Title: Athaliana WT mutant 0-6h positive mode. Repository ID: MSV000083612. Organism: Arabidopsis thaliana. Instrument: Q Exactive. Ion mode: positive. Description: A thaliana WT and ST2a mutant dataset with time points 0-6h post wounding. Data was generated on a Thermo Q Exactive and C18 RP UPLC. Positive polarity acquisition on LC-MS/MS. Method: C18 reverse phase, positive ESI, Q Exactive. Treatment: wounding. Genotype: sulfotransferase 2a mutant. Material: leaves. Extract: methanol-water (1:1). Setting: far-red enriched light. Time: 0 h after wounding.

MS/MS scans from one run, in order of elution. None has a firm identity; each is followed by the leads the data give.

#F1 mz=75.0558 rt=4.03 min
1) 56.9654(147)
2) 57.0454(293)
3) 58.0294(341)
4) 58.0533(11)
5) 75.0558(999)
Tentative composition C2H7N2O+.
Structure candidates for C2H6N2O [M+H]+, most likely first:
Acethydrazide, CC(=O)NN (0.11)
1-hydroxyaziridin-2-amine, NC1CN1O (0.11)
Methylurea, CNC(N)=O (0.06)
3-aminoaziridin-2-ol, NC1NC1O (0.06)
not listed (0.66)
Assigned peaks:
m/z 75.0558 C2H7N2O+ precursor
m/z 58.0294 C2H4NO+ (loss of NH3)
m/z 57.0454 C2H5N2+ (loss of H2O)

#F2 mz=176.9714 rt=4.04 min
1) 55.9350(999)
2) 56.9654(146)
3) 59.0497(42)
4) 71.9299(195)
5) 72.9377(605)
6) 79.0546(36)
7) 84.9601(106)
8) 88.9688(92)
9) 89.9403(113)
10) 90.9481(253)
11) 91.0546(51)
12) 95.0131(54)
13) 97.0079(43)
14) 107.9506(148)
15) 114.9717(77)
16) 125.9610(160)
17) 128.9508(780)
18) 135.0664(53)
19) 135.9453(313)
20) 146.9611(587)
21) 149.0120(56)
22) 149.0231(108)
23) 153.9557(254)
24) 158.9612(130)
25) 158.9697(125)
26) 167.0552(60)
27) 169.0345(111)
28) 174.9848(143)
Likely inorganic or metal-containing ion.

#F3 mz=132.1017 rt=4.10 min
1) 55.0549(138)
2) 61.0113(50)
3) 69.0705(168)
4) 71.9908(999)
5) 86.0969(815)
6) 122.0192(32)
C6H14NO2+; most likely C6H13NO2 as [M+H]+. No structure assigned. Class: Carboxylic acids and derivatives.
Assigned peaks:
m/z 86.0969 C5H12N+ (loss of CH2O2)
m/z 69.0705 C5H9+ (loss of CH5NO2)
m/z 55.0549 C4H7+ (loss of C2H7NO2)
